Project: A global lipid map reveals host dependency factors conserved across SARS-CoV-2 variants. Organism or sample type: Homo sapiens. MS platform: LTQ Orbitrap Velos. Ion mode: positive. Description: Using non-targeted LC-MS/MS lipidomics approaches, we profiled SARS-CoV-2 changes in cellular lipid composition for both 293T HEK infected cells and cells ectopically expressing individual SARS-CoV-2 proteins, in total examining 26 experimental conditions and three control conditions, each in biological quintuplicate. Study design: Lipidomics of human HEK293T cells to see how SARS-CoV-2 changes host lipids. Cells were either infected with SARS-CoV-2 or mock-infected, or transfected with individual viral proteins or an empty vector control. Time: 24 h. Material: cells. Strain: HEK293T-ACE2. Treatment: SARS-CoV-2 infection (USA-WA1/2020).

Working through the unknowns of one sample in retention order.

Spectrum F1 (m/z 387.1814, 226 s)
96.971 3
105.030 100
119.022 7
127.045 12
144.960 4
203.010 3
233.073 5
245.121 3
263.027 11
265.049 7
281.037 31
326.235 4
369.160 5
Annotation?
Tentative composition C22H27O6+. Another ion of the same compound would help confirm this. Some main peaks are unassigned, so the spectrum may be mixed.

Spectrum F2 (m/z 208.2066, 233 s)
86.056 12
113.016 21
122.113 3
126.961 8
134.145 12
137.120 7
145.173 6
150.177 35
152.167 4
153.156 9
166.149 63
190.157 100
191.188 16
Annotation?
Tentative composition C14H26N+. This scan alone may not settle the call. Some main peaks are unassigned, so the spectrum may be mixed.

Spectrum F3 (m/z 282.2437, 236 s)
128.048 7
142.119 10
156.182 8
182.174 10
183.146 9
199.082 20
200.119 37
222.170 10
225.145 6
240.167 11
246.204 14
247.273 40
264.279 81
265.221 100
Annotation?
Tentative composition C17H32NO2+. Some main peaks are unassigned, so the spectrum may be mixed.

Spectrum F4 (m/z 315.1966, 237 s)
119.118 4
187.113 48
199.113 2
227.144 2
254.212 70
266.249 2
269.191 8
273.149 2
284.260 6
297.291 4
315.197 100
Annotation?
Ion formula C20H27O3+; adduct and structure open. This scan alone may not settle the call.

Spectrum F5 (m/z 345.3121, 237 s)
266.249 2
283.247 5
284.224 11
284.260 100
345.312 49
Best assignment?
Tentative composition C19H41N2O3+. This scan alone may not settle the call. Estimated probability 0.79.
Assigned peaks: 345.312 C19H41N2O3+ precursor; 284.260 C17H34NO2+

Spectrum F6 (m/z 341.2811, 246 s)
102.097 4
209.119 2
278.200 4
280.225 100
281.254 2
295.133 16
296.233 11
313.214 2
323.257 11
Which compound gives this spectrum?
Ion formula C19H37N2O3+; adduct and structure open. This scan alone may not settle the call.

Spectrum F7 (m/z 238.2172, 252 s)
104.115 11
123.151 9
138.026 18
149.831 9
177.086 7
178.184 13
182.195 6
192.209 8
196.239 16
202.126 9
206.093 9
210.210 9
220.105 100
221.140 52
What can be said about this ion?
Tentative composition C15H28NO+. Another ion of the same compound would help confirm this. Some main peaks are unassigned, so the spectrum may be mixed.

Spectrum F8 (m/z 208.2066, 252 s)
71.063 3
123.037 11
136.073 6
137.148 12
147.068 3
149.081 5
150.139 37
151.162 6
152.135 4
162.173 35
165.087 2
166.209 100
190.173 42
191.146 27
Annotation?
Tentative composition C14H26N+. Some main peaks are unassigned, so the spectrum may be mixed.

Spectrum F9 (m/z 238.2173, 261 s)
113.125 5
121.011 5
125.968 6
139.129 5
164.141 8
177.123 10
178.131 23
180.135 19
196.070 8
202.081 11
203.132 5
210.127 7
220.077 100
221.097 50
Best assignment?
Tentative composition C15H28NO+. This scan alone may not settle the call. Some main peaks are unassigned, so the spectrum may be mixed.

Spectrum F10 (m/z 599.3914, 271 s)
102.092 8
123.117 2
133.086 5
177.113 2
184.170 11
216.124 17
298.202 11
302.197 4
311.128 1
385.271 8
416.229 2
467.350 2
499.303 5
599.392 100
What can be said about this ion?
Ranked ion formulas (unconfirmed): C31H55N2O9+ (score 0.58, explains 98%). If C31H55N2O9+: assigned ions: 499.303 C25H43N2O8+, 467.350 C26H47N2O5+, 416.229 C20H34NO8+, 385.271 C20H37N2O5+, 311.128 C19H19O4+, 302.197 C15H28NO5+, 298.202 C16H28NO4+, 216.124 C10H18NO4+, 184.170 C11H22NO+, 123.117 C9H15+, 102.092 C5H12NO+.

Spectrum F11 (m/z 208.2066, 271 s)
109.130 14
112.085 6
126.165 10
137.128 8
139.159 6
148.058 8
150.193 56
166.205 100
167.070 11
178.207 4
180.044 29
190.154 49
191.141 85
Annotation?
Tentative composition C14H26N+. Some main peaks are unassigned, so the spectrum may be mixed.

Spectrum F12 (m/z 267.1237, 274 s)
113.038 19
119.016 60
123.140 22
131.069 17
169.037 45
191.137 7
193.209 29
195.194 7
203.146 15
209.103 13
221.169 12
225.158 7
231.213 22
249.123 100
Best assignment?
Ion formula C14H19O5+; adduct and structure open. This scan alone may not settle the call. Some main peaks are unassigned, so the spectrum may be mixed.

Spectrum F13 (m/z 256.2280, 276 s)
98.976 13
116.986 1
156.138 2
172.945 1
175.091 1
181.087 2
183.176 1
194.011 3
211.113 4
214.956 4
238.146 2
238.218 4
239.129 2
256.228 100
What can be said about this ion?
Ion formula C15H30NO2+; adduct and structure open. This scan alone may not settle the call.

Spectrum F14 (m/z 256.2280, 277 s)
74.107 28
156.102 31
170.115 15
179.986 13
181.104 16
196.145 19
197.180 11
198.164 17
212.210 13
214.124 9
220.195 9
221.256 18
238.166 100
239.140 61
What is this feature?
Tentative composition C15H30NO2+. Some main peaks are unassigned, so the spectrum may be mixed.

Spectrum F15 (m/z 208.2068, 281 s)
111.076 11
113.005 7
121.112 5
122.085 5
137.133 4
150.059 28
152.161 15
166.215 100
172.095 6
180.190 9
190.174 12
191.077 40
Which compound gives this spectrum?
Tentative composition C14H26N+. This scan alone may not settle the call. Some main peaks are unassigned, so the spectrum may be mixed.

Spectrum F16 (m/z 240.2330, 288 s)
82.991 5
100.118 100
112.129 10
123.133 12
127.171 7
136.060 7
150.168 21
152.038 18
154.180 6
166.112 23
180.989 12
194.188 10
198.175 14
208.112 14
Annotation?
Tentative composition C15H30NO+. This scan alone may not settle the call. Some main peaks are unassigned, so the spectrum may be mixed.

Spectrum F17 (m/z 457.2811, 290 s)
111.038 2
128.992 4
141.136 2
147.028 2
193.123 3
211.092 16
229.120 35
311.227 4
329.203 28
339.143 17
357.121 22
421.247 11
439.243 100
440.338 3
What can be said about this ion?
Tentative composition C24H41O8+. This scan alone may not settle the call. Some main peaks are unassigned, so the spectrum may be mixed.

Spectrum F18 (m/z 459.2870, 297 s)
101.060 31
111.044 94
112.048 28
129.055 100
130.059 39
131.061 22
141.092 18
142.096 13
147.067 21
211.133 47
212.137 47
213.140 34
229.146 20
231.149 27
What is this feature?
Tentative composition C24H41O8+. The selected precursor is its M+2 isotope peak. Estimated probability 0.61.

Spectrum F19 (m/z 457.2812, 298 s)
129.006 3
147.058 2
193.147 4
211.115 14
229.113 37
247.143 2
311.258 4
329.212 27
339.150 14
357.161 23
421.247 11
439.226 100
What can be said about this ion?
Tentative composition C24H41O8+. This scan alone may not settle the call. Some main peaks are unassigned, so the spectrum may be mixed.

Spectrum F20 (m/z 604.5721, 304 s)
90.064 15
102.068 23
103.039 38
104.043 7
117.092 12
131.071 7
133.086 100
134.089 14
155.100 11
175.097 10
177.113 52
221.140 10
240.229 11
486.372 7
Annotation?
By mass alone: 133.086 C6H13O3+, 131.071 C6H11O3+, 117.092 C6H13O2+, 103.039 C4H7O3+.

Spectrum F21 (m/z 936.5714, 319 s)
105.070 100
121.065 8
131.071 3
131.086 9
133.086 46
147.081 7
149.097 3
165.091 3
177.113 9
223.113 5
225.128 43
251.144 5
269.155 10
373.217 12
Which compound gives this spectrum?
By mass alone: 133.086 C6H13O3+, 131.086 C10H11+, 121.065 C8H9O+, 105.070 C8H9+.

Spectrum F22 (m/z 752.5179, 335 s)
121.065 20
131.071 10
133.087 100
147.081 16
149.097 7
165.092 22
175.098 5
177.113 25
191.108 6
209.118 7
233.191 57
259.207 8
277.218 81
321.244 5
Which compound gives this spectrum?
[M+NH4]+ of C38H70O13; a weak lead is CC(C)(C)CC(C)(C)c1ccc(OCCOCCOCCOCCOCCOCCOCCOCCOCCOCCOCCOCCO)cc1 or something close to it. Estimated probability 0.51.
Structure candidates for C38H70O13 [M+NH4]+, most likely first: CC(C)(C)CC(C)(C)c1ccc(OCCOCCOCCOCCOCCOCCOCCOCCOCCOCCOCCOCCO)cc1 0.42; CCCCCCCCc1ccc(OCCOCCOCCOCCOCCOCCOCCOCCOCCOCCOCCOCCO)cc1 0.17; not listed 0.41
Assigned peaks: 321.244 C20H33O3+; 277.218 C18H29O2+; 259.207 C18H27O+; 233.191 C16H25O+; 209.118 C12H17O3+; 191.108 C12H15O2+; 177.113 C8H17O4+; 175.098 C8H15O4+; 165.092 C10H13O2+; 149.097 C10H13O+; 147.081 C10H11O+; 133.087 C6H13O3+; 131.071 C6H11O3+; 121.065 C8H9O+

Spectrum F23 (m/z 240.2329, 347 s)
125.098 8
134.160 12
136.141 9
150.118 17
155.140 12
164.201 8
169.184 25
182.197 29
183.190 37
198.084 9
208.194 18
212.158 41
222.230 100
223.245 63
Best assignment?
Tentative composition C15H30NO+. This scan alone may not settle the call. Some main peaks are unassigned, so the spectrum may be mixed.

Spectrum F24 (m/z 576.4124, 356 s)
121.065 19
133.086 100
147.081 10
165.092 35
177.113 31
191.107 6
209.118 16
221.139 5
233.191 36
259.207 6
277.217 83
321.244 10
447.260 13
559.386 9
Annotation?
Tentatively Anapoe-X-114, CC(C)(C)CC(C)(C)c1ccc(OCCOCCOCCOCCOCCOCCOCCOCCO)cc1 (C30H54O9, [M+NH4]+). Class: Benzene and substituted derivatives. Estimated probability 0.61.
Structure candidates for C30H54O9 [M+NH4]+, most likely first: Anapoe-X-114, CC(C)(C)CC(C)(C)c1ccc(OCCOCCOCCOCCOCCOCCOCCOCCO)cc1 0.61; not listed 0.39
Assigned peaks: 559.386 C30H55O9+; 447.260 C22H39O9+; 277.217 C18H29O2+; 259.207 C18H27O+; 233.191 C16H25O+; 221.139 C10H21O5+; 209.118 C12H17O3+; 191.107 C12H15O2+; 177.113 C8H17O4+; 165.092 C10H13O2+; 147.081 C10H11O+; 133.086 C6H13O3+; 121.065 C8H9O+

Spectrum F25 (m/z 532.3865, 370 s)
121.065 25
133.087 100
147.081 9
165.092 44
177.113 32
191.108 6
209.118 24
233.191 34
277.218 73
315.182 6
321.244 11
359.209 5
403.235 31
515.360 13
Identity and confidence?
[M+NH4]+ of C28H50O8, probably CC(C)(C)CC(C)(C)c1ccc(OCCOCCOCCOCCOCCOCCOCCO)cc1. Class: Benzene and substituted derivatives. Estimated probability 0.74.
Structure candidates for C28H50O8 [M+NH4]+, most likely first: CC(C)(C)CC(C)(C)c1ccc(OCCOCCOCCOCCOCCOCCOCCO)cc1 0.74; not listed 0.26
Assigned peaks: 515.360 C28H51O8+; 403.235 C20H35O8+ from *c1ccc(OCCOCCOCCOCCOCCOCCOCCO)cc1; 359.209 C18H31O7+; 315.182 C16H27O6+; 277.218 C18H29O2+ from *CCOCCOc1ccc(C(C)(C)CC(C)(C)C)cc1; 233.191 C16H25O+ from *CCOc1ccc(C(C)(C)CC(C)(C)C)cc1; 209.118 C12H17O3+; 191.108 C12H15O2+; 165.092 C10H13O2+; 147.081 C10H11O+; 121.065 C8H9O+

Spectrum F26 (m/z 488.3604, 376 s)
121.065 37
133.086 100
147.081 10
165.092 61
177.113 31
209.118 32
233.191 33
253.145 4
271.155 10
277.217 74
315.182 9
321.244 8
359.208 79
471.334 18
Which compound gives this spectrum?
[M+NH4]+ of C26H46O7, probably CC(C)(C)CC(C)(C)c1ccc(OCCOCCOCCOCCOCCOCCO)cc1. Class: Benzene and substituted derivatives. Estimated probability 0.73.
Structure candidates for C26H46O7 [M+NH4]+, most likely first: CC(C)(C)CC(C)(C)c1ccc(OCCOCCOCCOCCOCCOCCO)cc1 0.73; not listed 0.27
Assigned peaks: 471.334 C26H47O7+; 359.208 C18H31O7+ from *c1ccc(OCCOCCOCCOCCOCCOCCO)cc1; 315.182 C16H27O6+; 271.155 C14H23O5+; 233.191 C16H25O+ from *CCOc1ccc(C(C)(C)CC(C)(C)C)cc1; 209.118 C12H17O3+; 165.092 C10H13O2+; 147.081 C10H11O+; 121.065 C8H9O+

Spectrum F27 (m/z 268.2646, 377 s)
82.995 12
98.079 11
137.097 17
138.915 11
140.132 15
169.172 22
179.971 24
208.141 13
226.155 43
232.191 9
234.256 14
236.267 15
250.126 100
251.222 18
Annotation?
Tentative composition C17H34NO+. This scan alone may not settle the call. Some main peaks are unassigned, so the spectrum may be mixed.

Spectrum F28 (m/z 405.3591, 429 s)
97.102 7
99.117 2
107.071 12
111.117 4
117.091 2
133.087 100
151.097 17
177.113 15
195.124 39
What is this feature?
Ion C23H49O5+, likely [M+H]+ of C23H48O5; structure open. Class: Organooxygen compounds. Estimated probability 0.99.
Structure candidates for C23H48O5 [M+H]+, most likely first: 2-[2-[2-(2-pentadecoxyethoxy)ethoxy]ethoxy]ethanol, CCCCCCCCCCCCCCCOCCOCCOCCOCCO 0.30; not listed 0.70
Assigned peaks: 195.124 C8H19O5+; 151.097 C6H15O4+; 107.071 C4H11O3+; 97.102 C7H13+

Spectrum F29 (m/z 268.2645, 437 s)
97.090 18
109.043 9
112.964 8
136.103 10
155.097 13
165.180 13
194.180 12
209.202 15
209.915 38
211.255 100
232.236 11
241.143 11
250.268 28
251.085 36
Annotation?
Tentative composition C17H34NO+. This scan alone may not settle the call. Some main peaks are unassigned, so the spectrum may be mixed.
